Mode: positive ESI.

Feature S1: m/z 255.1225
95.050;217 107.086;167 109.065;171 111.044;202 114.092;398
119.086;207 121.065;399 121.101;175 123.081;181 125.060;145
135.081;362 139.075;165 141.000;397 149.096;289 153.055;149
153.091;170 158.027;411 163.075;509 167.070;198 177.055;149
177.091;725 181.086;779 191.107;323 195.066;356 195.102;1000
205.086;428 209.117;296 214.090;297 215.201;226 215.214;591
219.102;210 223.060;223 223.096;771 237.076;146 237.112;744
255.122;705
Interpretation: Ion C13H19O5+, likely [M+H]+ of C13H18O5; structure open. Confidence 0.73. tR 5.0 min.
Peak assignments: 255.122: C13H19O5+ precursor | 237.112: C13H17O4+ (H2O lost) | 223.096: C12H15O4+ (CH4O lost) | 219.102: C13H15O3+ (2 H2O lost) | 209.117: C12H17O3+ (CH2O2 lost) | 205.086: C12H13O3+ (CH6O2 lost) | 195.102: C11H15O3+ (C2H4O2 lost) | 195.066: C10H11O4+ (C3H8O lost) | 191.107: C12H15O2+ (CH2O2 + H2O lost) | 181.086: C10H13O3+ (C3H6O2 lost) | 177.091: C11H13O2+ (C2H6O3 lost) | 177.055: C10H9O3+ (C3H10O2 lost) | 167.070: C9H11O3+ (C4H8O2 lost) | 163.075: C10H11O2+ (C3H8O3 lost) | 153.091: C9H13O2+ (C4H6O3 lost) | 153.055: C8H9O3+ (C5H10O2 lost) | 149.096: C10H13O+ (C3H6O4 lost) | 139.075: C8H11O2+ (C5H8O3 lost) | 135.081: C9H11O+ (C4H8O4 lost) | 125.060: C7H9O2+ (C6H10O3 lost) | 123.081: C8H11O+ (C5H8O4 lost) | 121.101: C9H13+ (C4H6O5 lost) | 121.065: C8H9O+ (C5H10O4 lost) | 119.086: C9H11+ (C4H8O5 lost) | 111.044: C6H7O2+ (C7H12O3 lost) | 109.065: C7H9O+ (C6H10O4 lost) | 107.086: C8H11+ (C5H8O5 lost) | 95.050: C6H7O+ (C7H12O4 lost)

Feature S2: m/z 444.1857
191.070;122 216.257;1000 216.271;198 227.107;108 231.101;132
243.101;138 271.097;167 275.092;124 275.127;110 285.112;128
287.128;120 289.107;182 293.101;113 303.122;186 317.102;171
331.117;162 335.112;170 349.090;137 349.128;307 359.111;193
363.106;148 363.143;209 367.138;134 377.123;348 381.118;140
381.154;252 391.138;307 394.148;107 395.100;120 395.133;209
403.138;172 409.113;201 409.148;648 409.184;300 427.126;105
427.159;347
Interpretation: Ion C20H30NO10+, likely [M+NH4]+ of C20H26O10; structure open. tR 5.4 min.

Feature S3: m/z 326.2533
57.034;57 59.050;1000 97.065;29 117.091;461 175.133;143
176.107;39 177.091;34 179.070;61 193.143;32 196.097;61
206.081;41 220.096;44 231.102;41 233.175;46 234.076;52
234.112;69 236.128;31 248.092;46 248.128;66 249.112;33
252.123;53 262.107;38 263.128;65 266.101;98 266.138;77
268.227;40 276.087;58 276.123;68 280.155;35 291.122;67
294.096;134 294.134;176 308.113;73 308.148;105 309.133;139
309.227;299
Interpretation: Likely PPG (5), CC(O)COC(C)COC(C)COC(C)COC(C)CO or a close isomer (C15H32O6, [M+NH4]+). Likely class: Organooxygen compounds. Confidence 0.83. tR 5.1 min.
Chance of each structure for C15H32O6 [M+NH4]+: 40% PPG (5), CC(O)COC(C)COC(C)COC(C)COC(C)CO | 7% OCCCOCCCOCCCOCCCOCCCO | 5% CC(O)COC(C)COCC(C)OCC(C)OCC(C)O | 4% CC(O)COCC(C)OC(C)COCC(C)OC(C)CO | 44% other
Peak assignments: 309.227: C15H33O6+ (NH3 lost) | 233.175: C12H25O4+ (C3H11NO2 lost) | 175.133: C9H19O3+ (C6H17NO3 lost) | 117.091: C6H13O2+ | 59.050: C3H7O+ | 57.034: C3H5O+

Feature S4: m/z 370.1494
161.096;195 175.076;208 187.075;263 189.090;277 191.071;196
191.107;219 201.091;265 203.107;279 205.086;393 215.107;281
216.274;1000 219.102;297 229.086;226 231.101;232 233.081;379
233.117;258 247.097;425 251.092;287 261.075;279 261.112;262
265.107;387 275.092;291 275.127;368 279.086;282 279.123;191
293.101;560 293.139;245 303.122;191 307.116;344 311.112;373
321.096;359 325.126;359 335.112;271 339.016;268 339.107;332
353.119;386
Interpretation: Ion C17H24NO8+, likely [M+NH4]+ of C17H20O8; structure open. Confidence 0.84. tR 5.2 min.
Peak assignments: 339.107: C16H19O8+ (CH5N lost) | 311.112: C15H19O7+ (C2H5NO lost) | 293.139: C16H21O5+ (CH3NO3 lost) | 279.123: C15H19O5+ (C2H5NO3 lost) | 279.086: C14H15O6+ (C3H9NO2 lost) | 275.092: C15H15O5+ (C2H9NO3 lost) | 265.107: C14H17O5+ (C3H7NO3 lost) | 261.075: C14H13O5+ (C3H11NO3 lost) | 251.092: C13H15O5+ (C4H9NO3 lost) | 247.097: C14H15O4+ (C3H9NO4 lost) | 233.117: C14H17O3+ (C3H7NO5 lost) | 233.081: C13H13O4+ (C4H11NO4 lost) | 231.101: C14H15O3+ (C3H9NO5 lost) | 229.086: C14H13O3+ (C3H11NO5 lost) | 219.102: C13H15O3+ (C4H9NO5 lost) | 215.107: C14H15O2+ (C3H9NO6 lost) | 205.086: C12H13O3+ (C5H11NO5 lost) | 203.107: C13H15O2+ (C4H9NO6 lost) | 201.091: C13H13O2+ (C4H11NO6 lost) | 191.107: C12H15O2+ (C5H9NO6 lost) | 191.071: C11H11O3+ (C6H13NO5 lost) | 189.090: C12H13O2+ (C5H11NO6 lost) | 187.075: C12H11O2+ (C5H13NO6 lost) | 175.076: C11H11O2+ (C6H13NO6 lost) | 161.096: C11H13O+

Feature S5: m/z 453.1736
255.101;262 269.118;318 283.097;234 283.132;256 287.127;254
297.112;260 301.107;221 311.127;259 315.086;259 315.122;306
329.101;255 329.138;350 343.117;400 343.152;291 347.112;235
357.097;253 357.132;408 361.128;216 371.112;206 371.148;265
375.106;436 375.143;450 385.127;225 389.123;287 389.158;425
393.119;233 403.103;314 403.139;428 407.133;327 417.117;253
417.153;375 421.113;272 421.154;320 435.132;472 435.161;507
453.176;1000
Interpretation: Tentative composition C22H29O10+. This ion alone may not settle the call. tR 5.2 min.

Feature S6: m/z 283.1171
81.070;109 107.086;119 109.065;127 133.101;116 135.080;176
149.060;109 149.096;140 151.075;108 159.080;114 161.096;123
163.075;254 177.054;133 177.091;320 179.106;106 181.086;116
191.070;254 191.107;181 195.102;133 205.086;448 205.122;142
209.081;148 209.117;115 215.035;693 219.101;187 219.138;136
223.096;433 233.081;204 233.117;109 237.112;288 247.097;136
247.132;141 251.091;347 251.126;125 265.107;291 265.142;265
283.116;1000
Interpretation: Precursor loses H2O to 265.107, CH4O to 251.091, CH2O2 to 237.112, C2H4O2 to 223.096. Small ions: 161.096 C11H13O+, 159.080 C11H11O+, 149.096 C10H13O+, 135.080 C9H11O+, 133.101 C10H13+, 109.065 C7H9O+, 107.086 C8H11+, 81.070 C6H9+. tR 5.2 min.

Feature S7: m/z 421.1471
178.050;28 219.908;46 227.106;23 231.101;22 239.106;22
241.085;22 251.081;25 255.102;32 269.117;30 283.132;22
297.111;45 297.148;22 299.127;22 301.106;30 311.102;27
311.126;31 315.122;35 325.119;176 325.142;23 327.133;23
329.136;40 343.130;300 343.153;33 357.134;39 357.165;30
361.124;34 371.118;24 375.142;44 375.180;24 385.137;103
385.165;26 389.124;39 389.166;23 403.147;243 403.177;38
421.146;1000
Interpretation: Composition C19H26NaO9+; not identified further. This ion alone may not settle the call. tR 5.2 min.

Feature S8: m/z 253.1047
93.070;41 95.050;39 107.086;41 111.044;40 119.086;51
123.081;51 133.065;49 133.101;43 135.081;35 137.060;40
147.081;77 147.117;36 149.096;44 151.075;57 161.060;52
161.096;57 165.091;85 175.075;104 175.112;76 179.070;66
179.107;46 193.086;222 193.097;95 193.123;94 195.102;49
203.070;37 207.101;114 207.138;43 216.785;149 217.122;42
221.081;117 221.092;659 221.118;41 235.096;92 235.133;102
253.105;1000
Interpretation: Tentative composition C11H18NaO5+. This scan alone may not settle the call. tR 5.1 min.

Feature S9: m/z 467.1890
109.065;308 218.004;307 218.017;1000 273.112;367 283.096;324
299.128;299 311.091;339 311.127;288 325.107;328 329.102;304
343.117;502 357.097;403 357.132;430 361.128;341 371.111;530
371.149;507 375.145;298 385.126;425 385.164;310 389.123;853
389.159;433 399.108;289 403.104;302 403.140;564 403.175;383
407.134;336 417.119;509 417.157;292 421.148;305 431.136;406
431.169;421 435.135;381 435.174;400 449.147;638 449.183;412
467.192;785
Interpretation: Composition C23H31O10+; not identified further. tR 5.1 min.

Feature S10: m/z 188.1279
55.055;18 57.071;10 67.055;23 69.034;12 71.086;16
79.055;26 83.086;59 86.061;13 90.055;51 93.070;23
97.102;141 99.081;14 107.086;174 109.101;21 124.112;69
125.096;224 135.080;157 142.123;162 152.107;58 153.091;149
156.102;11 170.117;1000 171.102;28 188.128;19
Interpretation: [M+H]+ of C9H17NO3; best candidate, uncertain: 9-amino-9-oxononanoic acid, NC(=O)CCCCCCCC(=O)O. Likely class: Fatty Acyls. Confidence 0.53. tR 5.2 min.
Chance of each structure for C9H17NO3 [M+H]+: 53% 9-amino-9-oxononanoic acid, NC(=O)CCCCCCCC(=O)O | 7% 8-amino-7-oxononanoic acid, CC(N)C(=O)CCCCCC(=O)O | 5% 8-amino-2-methyl-8-oxooctanoic acid, CC(CCCCCC(N)=O)C(=O)O | 35% other
Peak assignments: 188.128: C9H18NO3+ precursor | 170.117: C9H16NO2+ (H2O lost) | 153.091: C9H13O2+ (H2O + NH3 lost) | 152.107: C9H14NO+ (2 H2O lost) | 142.123: C8H16NO+ (CH2O2 lost) | 135.080: C9H11O+ (2 H2O + NH3 lost) | 125.096: C8H13O+ (CH5NO2 lost) | 124.112: C8H14N+ (CH2O2 + H2O lost) | 107.086: C8H11+ (CH7NO3 lost) | 97.102: C7H13+ (C2H5NO3 lost) | 90.055: C3H8NO2+ (C6H10O lost) | 83.086: C6H11+ (C3H7NO3 lost)

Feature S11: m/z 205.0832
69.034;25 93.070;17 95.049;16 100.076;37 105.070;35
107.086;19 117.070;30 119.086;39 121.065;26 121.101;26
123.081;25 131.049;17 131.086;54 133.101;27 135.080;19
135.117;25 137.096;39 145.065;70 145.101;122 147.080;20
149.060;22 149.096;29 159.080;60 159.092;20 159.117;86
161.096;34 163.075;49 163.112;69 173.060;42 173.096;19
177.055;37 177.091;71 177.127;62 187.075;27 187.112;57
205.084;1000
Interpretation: Tentative composition C10H14NaO3+. tR 5.1 min.

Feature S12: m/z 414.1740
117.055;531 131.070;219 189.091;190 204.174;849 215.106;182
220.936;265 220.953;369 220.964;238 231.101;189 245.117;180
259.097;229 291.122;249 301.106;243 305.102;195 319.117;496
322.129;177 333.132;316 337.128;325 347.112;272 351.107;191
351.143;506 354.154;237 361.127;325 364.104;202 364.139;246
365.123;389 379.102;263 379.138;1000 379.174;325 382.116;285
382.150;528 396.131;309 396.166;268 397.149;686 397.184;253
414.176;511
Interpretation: Tentative composition C19H28NO9+. This scan alone may not settle the call. Confidence 0.65. tR 5.2 min.
Peak assignments: 414.176: C19H28NO9+ precursor | 396.166: C19H26NO8+ (H2O lost) | 382.150: C18H24NO8+ (CH4O lost) | 379.138: C19H23O8+ (H2O + NH3 lost) | 364.139: C18H22NO7+ (CH6O2 lost) | 347.112: C18H19O7+ (CH9NO2 lost) | 337.128: C17H21O7+ (C2H7NO2 lost) | 322.129: C16H20NO6+ (C3H8O3 lost) | 319.117: C17H19O6+ (C2H9NO3 lost) | 305.102: C16H17O6+ (C3H11NO3 lost) | 291.122: C16H19O5+ (C3H9NO4 lost) | 245.117: C15H17O3+ (C4H11NO6 lost) | 231.101: C14H15O3+ (C5H13NO6 lost) | 215.106: C14H15O2+ (C5H13NO7 lost) | 204.174: C14H22N+ | 189.091: C12H13O2+ | 131.070: C6H11O3+ | 117.055: C5H9O3+

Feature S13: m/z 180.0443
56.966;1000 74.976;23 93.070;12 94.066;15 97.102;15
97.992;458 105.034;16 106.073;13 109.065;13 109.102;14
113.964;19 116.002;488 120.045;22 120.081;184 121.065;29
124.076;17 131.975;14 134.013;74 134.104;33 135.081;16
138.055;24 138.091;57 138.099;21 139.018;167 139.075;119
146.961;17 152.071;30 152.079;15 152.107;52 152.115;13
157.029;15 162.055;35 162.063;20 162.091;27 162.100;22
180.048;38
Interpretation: Probably not a sample metabolite as such: calcium adduct ion, CaC6H10N3O+. Confidence 0.77. tR 5.2 min.

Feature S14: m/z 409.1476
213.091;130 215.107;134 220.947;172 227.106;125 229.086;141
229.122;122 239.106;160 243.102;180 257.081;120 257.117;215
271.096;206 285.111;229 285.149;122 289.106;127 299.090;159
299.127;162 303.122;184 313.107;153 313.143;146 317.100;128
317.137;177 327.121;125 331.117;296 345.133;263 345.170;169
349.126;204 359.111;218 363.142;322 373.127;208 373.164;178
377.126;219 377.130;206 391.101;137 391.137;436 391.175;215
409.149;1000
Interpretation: Composition C20H25O9+; not identified further. This scan alone may not settle the call. tR 5.3 min.

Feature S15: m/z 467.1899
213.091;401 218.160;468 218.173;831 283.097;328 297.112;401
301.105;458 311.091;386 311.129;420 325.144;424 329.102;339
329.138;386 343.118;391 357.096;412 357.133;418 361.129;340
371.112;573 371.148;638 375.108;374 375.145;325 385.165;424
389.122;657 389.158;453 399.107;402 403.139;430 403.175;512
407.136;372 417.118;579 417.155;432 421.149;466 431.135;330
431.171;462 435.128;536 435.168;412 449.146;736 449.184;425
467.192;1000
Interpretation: Composition C23H31O10+; not identified further. tR 5.4 min.

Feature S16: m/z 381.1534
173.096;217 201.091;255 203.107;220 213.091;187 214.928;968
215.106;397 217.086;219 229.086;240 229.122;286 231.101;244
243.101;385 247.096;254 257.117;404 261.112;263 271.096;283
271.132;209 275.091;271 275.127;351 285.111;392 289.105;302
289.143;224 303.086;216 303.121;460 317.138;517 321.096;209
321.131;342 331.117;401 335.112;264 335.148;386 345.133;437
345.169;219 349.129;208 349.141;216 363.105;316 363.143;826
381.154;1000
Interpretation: Ion C19H25O8+, likely [M+H]+ of C19H24O8; structure open. Confidence 0.85. tR 5.2 min.
Peak assignments: 381.154: C19H25O8+ precursor | 349.129: C18H21O7+ (CH4O lost) | 345.133: C19H21O6+ (2 H2O lost) | 317.138: C18H21O5+ (CH2O2 + H2O lost) | 303.086: C16H15O6+ (C3H10O2 lost) | 289.143: C17H21O4+ (C2H4O4 lost) | 275.091: C15H15O5+ (C4H10O3 lost) | 271.132: C17H19O3+ (C2H6O5 lost) | 271.096: C16H15O4+ (C3H10O4 lost) | 261.112: C15H17O4+ (C4H8O4 lost) | 257.117: C16H17O3+ (C3H8O5 lost) | 247.096: C14H15O4+ (C5H10O4 lost) | 243.101: C15H15O3+ (C4H10O5 lost) | 231.101: C14H15O3+ (C5H10O5 lost) | 229.122: C15H17O2+ (C4H8O6 lost) | 229.086: C14H13O3+ (C5H12O5 lost) | 217.086: C13H13O3+ (C6H12O5 lost) | 215.106: C14H15O2+ (C5H10O6 lost) | 213.091: C14H13O2+ (C5H12O6 lost) | 203.107: C13H15O2+ (C6H10O6 lost) | 201.091: C13H13O2+ (C6H12O6 lost) | 173.096: C12H13O+

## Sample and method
Source given for the study: environmental samples
Material: algae extract 15% in marine DOM
Method: laboratory 8
Extract: PPL solid-phase extraction
Title: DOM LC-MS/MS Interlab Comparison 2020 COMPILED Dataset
